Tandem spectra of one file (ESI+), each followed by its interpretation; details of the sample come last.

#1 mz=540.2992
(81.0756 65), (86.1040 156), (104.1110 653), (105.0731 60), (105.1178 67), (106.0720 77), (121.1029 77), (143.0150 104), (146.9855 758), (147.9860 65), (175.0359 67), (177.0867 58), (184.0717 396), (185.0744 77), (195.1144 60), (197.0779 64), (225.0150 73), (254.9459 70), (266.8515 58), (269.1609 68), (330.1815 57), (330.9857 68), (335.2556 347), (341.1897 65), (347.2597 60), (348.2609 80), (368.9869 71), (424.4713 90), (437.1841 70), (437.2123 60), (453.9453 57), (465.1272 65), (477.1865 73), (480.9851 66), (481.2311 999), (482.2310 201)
Probably LPC 18:3, C26H48NO7P, as [M+Na]+. Confidence 0.82. RT 365 s.
Peaks:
  146.9855 C4H4O4P+
  197.0779 C8H14NaO4+
  335.2556 C19H36NaO3+
  341.1897 C18H30O4P+
  347.2597 C22H35O3+
  481.2311 C23H39NaO7P+ loss of C3H9N
  482.2310 C22H38NNaO7P+ loss of C4H10

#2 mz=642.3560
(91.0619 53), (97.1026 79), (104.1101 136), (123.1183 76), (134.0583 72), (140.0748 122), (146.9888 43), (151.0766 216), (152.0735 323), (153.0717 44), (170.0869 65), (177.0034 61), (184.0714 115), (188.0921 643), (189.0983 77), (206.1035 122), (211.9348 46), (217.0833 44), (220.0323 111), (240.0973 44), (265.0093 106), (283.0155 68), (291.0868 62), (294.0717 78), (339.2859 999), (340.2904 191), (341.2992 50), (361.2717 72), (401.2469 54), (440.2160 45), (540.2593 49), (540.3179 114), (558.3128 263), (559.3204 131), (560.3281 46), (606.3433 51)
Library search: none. No confident formula. RT 391 s.

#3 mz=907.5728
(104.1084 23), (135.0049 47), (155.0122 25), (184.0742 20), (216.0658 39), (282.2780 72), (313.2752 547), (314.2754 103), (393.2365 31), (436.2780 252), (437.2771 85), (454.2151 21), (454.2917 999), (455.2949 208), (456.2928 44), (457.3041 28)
Best ion formula, uncertain: C42H89N2O14P2+. A better scan would help confirm this. Confidence 0.78. RT 393 s.
Peaks:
  135.0049 C2H3N2O5+
  282.2780 C18H36NO+
  454.2917 C21H45NO7P+

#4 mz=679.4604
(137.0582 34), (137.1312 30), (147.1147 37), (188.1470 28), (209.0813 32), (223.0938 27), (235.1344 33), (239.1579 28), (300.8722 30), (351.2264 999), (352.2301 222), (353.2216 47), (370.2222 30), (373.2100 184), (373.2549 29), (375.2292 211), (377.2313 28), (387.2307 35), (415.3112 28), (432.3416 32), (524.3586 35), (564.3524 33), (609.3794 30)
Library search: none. Formula candidates: C37H69NaO7P+, score 0.12. RT 516 s.

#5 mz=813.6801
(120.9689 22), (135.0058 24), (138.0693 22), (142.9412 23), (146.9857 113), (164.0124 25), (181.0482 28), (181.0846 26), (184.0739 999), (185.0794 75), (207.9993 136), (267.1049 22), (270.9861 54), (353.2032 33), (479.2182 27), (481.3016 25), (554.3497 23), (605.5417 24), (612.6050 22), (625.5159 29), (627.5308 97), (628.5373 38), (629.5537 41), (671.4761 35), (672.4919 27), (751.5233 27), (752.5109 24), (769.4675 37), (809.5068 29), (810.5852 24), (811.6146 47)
Ion C47H94N2O6P+, likely [M+H]+ of C47H93N2O6P; structure open. Class: Sphingolipids. Confidence 0.80. RT 584 s.
Peaks:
  146.9857 C4H4O4P+
  184.0739 C5H15NO4P+
  207.9993 C5H7NO6P+

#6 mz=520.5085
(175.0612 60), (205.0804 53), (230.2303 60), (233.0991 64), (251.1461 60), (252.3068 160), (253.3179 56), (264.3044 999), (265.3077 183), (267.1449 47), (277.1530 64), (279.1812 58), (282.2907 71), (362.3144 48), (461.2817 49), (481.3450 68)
Best ion formula, uncertain: C34H66NO2+. A better scan would help confirm this. Some main peaks are unassigned, so the spectrum may be mixed. RT 719 s.

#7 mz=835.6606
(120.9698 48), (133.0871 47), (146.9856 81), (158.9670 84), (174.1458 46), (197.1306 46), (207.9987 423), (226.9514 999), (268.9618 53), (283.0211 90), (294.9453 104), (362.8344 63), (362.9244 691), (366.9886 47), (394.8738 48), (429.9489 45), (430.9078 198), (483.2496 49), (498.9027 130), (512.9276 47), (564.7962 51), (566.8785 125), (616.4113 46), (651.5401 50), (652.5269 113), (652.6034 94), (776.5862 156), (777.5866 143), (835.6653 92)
Best ion formula, uncertain: C47H93N2NaO6P+. Some main peaks are unassigned, so the spectrum may be mixed. RT 795 s.

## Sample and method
Organism or sample type: Mus musculus
Acquired on: maXis 4G
Preparation in this study: Samples extracted with methanol-water (7:3) with sulfadimethoxine internal standard; reverse phase C18 LC-MS on a maXis qTOF, positive electrospray.
This injection: treatment: PLT bile acid gavage; extract: methanol-water (7:3); material: ileum
Study: Bile acids gavage experiment
Tags: bile acids, mice
